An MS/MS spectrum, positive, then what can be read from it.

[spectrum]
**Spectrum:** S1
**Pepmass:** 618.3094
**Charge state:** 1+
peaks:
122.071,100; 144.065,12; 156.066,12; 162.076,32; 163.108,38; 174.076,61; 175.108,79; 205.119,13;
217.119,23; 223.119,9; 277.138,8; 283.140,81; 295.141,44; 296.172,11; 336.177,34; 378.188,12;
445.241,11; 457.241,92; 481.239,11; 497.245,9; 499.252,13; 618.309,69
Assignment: Low-mass fragments fit 174.076 C7H12NO4+, 163.108 C6H15N2O3+, 162.076 C6H12NO4+, 156.066 C7H10NO3+, 144.065 C6H10NO3+, 122.071 C6H8N3+. RT = 0.7 min

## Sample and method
Species: Burkholderia
MS platform: Orbitrap ID-X
This injection: extract: XAD resin; method: Orbitrap ID-X LC-MS/MS; medium: M9
Data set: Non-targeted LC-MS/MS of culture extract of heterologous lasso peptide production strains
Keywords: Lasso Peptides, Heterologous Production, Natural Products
